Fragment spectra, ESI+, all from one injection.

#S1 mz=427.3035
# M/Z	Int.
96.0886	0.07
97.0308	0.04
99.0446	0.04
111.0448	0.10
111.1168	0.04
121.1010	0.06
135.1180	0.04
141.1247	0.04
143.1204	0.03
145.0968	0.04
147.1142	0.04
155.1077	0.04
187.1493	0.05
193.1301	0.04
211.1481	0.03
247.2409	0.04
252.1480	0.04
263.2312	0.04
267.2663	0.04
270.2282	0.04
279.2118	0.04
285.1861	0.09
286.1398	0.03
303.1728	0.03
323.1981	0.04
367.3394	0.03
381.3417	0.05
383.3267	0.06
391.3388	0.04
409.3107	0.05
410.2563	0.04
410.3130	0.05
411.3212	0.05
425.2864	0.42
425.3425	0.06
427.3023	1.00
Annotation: Low-mass fragments fit 155.1077 C9H15O2+, 145.0968 C6H13N2O2+, 121.1010 C9H13+, 111.1168 C8H15+, 111.0448 C6H7O2+, 99.0446 C5H7O2+. Elutes at 441 s.

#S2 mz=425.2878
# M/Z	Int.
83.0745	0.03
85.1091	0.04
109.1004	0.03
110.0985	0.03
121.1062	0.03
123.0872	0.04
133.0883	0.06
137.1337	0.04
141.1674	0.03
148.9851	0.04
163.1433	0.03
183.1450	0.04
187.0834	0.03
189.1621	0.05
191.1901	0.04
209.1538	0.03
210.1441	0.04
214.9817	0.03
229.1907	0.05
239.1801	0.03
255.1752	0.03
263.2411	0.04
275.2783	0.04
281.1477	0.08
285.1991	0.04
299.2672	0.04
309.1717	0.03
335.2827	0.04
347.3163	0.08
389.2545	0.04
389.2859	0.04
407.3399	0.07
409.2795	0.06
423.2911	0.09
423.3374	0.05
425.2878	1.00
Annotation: Ion formula probably C22H42NaO6+. Elutes at 426 s.

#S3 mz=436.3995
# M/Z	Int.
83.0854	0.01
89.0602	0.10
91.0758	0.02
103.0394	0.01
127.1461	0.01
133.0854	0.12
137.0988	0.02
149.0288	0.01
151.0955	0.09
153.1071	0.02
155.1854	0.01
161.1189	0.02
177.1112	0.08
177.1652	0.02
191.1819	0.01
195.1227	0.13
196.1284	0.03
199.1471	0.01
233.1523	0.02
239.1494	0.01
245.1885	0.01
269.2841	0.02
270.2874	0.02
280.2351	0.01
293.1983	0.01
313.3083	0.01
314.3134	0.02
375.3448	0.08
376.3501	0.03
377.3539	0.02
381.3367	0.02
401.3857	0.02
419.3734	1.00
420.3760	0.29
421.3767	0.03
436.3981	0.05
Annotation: Tentatively 2-[2-[2-(2-hexadecoxyethoxy)ethoxy]ethoxy]ethanol, CCCCCCCCCCCCCCCCOCCOCCOCCOCCO or a related isomer (C24H50O5, [M+NH4]+). Elutes at 499 s.
Peaks: m/z 151.0955 C6H15O4+ | m/z 195.1227 C8H19O5+ | m/z 375.3448 C22H47O4+ | m/z 419.3734 C24H51O5+ | m/z 436.3981 C24H54NO5+ (precursor)
Possible structures for C24H50O5 [M+NH4]+ (probability): 52% 2-[2-[2-(2-hexadecoxyethoxy)ethoxy]ethoxy]ethanol, CCCCCCCCCCCCCCCCOCCOCCOCCOCCO | 48% other

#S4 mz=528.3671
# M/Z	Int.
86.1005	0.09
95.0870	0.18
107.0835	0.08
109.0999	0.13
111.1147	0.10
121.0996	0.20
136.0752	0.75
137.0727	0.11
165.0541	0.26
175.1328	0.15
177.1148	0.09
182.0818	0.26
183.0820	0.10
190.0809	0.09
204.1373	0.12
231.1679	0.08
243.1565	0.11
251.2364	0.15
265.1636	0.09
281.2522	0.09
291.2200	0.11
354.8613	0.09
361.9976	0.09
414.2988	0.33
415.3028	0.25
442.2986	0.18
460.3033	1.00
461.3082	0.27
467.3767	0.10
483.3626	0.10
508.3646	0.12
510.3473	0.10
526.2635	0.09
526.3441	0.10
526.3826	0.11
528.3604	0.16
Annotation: Ion formula probably C32H50NO5+. A better scan would help confirm this. Elutes at 448 s.
Peaks: m/z 136.0752 C8H10NO+ | m/z 165.0541 C9H9O3+ | m/z 175.1328 C9H19O3+ | m/z 182.0818 C9H12NO3+ | m/z 204.1373 C13H18NO+ | m/z 251.2364 C17H31O+ | m/z 291.2200 C18H29NO2+• | m/z 414.2988 C26H40NO3+ | m/z 460.3033 C27H42NO5+

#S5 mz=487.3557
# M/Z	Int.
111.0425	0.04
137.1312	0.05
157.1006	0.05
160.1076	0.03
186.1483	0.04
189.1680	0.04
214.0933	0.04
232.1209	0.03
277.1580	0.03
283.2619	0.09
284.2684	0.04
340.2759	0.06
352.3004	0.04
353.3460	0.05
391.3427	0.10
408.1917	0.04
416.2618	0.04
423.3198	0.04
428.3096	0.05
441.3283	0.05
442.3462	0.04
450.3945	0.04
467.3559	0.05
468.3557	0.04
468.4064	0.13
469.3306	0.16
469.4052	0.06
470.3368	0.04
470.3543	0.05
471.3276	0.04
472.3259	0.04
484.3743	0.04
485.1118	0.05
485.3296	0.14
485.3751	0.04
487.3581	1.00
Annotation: Low-mass fragments fit 160.1076 C6H14N3O2+, 157.1006 C12H13+. Elutes at 440 s.

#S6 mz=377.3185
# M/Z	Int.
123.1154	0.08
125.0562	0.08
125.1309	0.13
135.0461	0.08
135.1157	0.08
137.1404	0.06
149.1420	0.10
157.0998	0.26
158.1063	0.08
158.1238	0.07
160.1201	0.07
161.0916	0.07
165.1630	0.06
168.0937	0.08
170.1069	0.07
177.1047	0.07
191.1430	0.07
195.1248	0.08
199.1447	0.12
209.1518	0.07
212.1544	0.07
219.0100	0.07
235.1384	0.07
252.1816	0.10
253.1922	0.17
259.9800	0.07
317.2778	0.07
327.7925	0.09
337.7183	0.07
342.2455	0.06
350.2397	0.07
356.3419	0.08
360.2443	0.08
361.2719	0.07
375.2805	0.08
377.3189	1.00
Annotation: Ion formula probably C28H41+. A better scan would help confirm this. Elutes at 443 s.

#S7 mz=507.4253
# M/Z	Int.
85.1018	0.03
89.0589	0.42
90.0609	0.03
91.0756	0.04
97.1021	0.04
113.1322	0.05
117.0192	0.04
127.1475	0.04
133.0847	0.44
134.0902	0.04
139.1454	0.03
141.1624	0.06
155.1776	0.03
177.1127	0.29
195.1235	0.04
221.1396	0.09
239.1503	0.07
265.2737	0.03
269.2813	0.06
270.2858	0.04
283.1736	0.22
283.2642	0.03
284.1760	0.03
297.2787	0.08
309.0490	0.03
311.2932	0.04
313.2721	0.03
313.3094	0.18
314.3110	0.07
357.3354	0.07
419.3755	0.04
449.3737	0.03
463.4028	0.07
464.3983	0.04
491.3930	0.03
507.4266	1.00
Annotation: Likely formula C28H58O7 ([M+H]+, ion C28H59O7+). Elutes at 496 s.
Peaks: m/z 85.1018 C6H13+ | m/z 91.0756 C4H11O2+ | m/z 97.1021 C7H13+ | m/z 113.1322 C8H17+ | m/z 117.0192 C4H5O4+ | m/z 127.1475 C9H19+ | m/z 195.1235 C8H19O5+ | m/z 239.1503 C10H23O6+ | m/z 283.1736 C12H27O7+ | m/z 313.3094 C20H41O2+ | m/z 357.3354 C22H45O3+ | m/z 419.3755 C24H51O5+ | m/z 491.3930 C27H55O7+ | m/z 507.4266 C28H59O7+ (precursor)
Possible structures for C28H58O7 [M+H]+ (probability): 38% CCCCCCCCCCCCCCCCOCCOCCOCCOCCOCCOCCO | 62% other

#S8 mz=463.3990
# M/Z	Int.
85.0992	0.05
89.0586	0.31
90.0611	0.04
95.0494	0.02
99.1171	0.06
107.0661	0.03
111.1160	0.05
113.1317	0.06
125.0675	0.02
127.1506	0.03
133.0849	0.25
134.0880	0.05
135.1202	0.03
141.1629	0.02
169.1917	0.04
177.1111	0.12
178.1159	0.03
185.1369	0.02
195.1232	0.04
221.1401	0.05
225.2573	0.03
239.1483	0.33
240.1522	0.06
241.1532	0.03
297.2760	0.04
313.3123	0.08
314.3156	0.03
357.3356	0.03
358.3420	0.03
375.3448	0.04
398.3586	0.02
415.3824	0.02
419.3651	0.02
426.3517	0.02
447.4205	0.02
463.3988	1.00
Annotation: Tentatively 2-[2-[2-[2-(2-hexadecoxyethoxy)ethoxy]ethoxy]ethoxy]ethanol, CCCCCCCCCCCCCCCCOCCOCCOCCOCCOCCO or a related isomer (C26H54O6, [M+H]+). Elutes at 497 s.
Peaks: m/z 95.0494 C6H7O+ | m/z 99.1171 C7H15+ | m/z 111.1160 C8H15+ | m/z 113.1317 C8H17+ | m/z 141.1629 C10H21+ | m/z 195.1232 C8H19O5+ | m/z 225.2573 C16H33+ | m/z 239.1483 C10H23O6+ | m/z 357.3356 C22H45O3+ | m/z 375.3448 C22H47O4+ | m/z 463.3988 C26H55O6+ (precursor)
Possible structures for C26H54O6 [M+H]+ (probability): 42% 2-[2-[2-[2-(2-hexadecoxyethoxy)ethoxy]ethoxy]ethoxy]ethanol, CCCCCCCCCCCCCCCCOCCOCCOCCOCCOCCO | 58% other

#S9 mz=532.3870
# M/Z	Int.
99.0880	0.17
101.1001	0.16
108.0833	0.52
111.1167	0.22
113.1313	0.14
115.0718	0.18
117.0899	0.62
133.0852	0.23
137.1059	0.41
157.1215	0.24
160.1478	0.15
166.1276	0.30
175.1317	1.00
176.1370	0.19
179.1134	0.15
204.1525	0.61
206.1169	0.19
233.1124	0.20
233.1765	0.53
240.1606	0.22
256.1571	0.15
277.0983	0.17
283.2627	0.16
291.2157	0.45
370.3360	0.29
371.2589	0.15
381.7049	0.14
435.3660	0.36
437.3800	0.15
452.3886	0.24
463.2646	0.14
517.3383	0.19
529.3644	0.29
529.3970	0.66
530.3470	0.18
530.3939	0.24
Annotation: Neutral losses: C6H10O5 to 370.3360. Low-mass fragments fit 111.1167 C8H15+. Elutes at 444 s.

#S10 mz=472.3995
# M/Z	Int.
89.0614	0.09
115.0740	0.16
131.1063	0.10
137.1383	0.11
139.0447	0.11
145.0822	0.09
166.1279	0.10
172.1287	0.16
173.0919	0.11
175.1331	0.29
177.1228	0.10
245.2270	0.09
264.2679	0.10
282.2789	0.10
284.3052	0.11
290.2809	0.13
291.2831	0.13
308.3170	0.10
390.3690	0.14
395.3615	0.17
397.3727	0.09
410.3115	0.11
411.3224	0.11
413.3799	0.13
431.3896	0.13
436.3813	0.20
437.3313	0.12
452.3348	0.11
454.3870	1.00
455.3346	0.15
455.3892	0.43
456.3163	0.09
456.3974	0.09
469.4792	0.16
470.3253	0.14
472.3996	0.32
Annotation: The ion is C27H54NO5+. Elutes at 426 s.

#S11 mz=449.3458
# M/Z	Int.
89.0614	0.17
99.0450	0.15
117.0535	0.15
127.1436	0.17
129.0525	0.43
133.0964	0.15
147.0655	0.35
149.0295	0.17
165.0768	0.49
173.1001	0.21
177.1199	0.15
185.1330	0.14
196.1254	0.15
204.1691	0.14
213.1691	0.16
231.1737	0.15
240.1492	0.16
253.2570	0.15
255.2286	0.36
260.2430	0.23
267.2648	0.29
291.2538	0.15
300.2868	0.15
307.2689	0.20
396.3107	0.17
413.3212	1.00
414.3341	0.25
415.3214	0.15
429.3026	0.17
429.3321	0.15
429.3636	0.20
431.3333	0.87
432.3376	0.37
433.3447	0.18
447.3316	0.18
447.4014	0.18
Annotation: Neutral losses: H2O to 431.3333. Low-mass fragments fit 133.0964 C5H13N2O2+, 99.0450 C5H7O2+. Elutes at 444 s.

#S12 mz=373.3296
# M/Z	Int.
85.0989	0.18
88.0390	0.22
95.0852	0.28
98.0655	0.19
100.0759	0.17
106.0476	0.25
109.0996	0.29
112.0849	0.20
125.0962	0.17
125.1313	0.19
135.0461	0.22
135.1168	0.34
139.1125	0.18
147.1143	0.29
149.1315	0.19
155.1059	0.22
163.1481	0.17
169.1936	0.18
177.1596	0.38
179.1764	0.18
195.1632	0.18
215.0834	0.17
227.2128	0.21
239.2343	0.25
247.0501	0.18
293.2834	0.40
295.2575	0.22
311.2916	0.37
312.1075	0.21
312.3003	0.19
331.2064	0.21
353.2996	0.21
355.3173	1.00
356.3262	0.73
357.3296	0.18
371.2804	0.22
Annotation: Ion formula probably C22H45O4+. A better scan would help confirm this. Some main peaks are unassigned, so the spectrum may be mixed. Elutes at 444 s.

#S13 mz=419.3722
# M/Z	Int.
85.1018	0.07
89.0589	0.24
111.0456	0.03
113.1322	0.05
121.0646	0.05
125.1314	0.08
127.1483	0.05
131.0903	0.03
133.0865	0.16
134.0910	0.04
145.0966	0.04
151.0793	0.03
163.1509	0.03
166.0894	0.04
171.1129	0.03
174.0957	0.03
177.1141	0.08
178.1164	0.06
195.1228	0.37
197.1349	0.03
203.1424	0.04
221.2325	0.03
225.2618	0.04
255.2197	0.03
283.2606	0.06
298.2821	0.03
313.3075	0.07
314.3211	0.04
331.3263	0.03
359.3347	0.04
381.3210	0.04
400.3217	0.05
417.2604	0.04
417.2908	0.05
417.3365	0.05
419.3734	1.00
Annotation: Likely formula C24H50O5 ([M+H]+, ion C24H51O5+). Likely class: Organooxygen compounds. Elutes at 501 s.
Peaks: m/z 85.1018 C6H13+ | m/z 113.1322 C8H17+ | m/z 121.0646 C8H9O+ | m/z 125.1314 C9H17+ | m/z 127.1483 C9H19+ | m/z 195.1228 C8H19O5+
Possible structures for C24H50O5 [M+H]+ (probability): 38% 2-[2-[2-(2-hexadecoxyethoxy)ethoxy]ethoxy]ethanol, CCCCCCCCCCCCCCCCOCCOCCOCCOCCO | 4% 2-[2-[2-(2-hexadecan-5-yloxyethoxy)ethoxy]ethoxy]ethanol, CCCCCCCCCCCC(CCCC)OCCOCCOCCOCCO | 4% 1-[2-[2-[2-(2-hexoxyethoxy)ethoxy]ethoxy]ethoxy]decane, CCCCCCCCCCOCCOCCOCCOCCOCCCCCC | 4% 2-[2-[2-(2-hexadecan-6-yloxyethoxy)ethoxy]ethoxy]ethanol, CCCCCCCCCCC(CCCCC)OCCOCCOCCOCCO | 50% other

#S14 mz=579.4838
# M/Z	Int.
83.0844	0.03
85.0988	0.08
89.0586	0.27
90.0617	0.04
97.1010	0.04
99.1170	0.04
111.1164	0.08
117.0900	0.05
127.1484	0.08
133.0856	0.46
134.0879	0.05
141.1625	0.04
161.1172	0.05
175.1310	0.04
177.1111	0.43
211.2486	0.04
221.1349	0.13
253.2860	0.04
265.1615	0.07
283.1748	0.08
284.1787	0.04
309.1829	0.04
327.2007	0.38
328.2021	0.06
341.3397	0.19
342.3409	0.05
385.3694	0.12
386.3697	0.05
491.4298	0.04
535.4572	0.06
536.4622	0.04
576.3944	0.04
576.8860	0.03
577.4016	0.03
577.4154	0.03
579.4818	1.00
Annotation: Tentatively CCCCCCCCCCCCCCCCCCOCCOCCOCCOCCOCCOCCOCCO or a related isomer (C32H66O8, [M+H]+). Elutes at 531 s.
Peaks: m/z 97.1010 C7H13+ | m/z 99.1170 C7H15+ | m/z 111.1164 C8H15+ | m/z 117.0900 C6H13O2+ | m/z 127.1484 C9H19+ | m/z 161.1172 C8H17O3+ | m/z 283.1748 C12H27O7+ | m/z 327.2007 C14H31O8+ | m/z 341.3397 C22H45O2+ | m/z 385.3694 C24H49O3+ | m/z 491.4298 C28H59O6+ | m/z 535.4572 C30H63O7+ | m/z 579.4818 C32H67O8+ (precursor)
Possible structures for C32H66O8 [M+H]+ (probability): 40% CCCCCCCCCCCCCCCCCCOCCOCCOCCOCCOCCOCCOCCO | 60% other

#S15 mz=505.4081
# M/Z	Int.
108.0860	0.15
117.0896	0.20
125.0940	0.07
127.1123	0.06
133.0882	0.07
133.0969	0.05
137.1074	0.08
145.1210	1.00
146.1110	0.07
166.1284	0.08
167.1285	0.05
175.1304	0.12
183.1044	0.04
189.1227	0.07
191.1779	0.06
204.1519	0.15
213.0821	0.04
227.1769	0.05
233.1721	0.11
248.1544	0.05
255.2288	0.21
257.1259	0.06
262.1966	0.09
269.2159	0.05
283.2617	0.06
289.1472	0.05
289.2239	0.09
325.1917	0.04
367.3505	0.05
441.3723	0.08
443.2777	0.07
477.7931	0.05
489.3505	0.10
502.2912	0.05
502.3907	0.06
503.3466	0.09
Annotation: Ion formula probably C28H57O7+. A better scan would help confirm this. Elutes at 434 s.

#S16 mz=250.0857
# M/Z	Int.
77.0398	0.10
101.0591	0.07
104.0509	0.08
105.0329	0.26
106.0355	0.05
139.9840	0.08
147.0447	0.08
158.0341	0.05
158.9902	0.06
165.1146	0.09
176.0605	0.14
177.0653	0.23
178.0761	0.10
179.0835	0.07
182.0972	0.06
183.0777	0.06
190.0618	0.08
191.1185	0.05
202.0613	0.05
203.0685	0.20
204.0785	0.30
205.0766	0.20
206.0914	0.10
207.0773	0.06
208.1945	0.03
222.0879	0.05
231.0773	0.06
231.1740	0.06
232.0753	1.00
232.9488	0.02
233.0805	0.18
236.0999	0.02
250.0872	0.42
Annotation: The ion is C16H12NO2+. A better scan would help confirm this. Elutes at 458 s.

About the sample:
Listed for the study as a whole: Homo sapiens, environmental samples
Instrument: maXis
Preparation in this study: Swab samples extracted and analysed by LC-MS/MS on a maXis QTOF instrument; samples run in 96-well plates.
Material: house wall surface
Title: Amazon skin and environmental samples
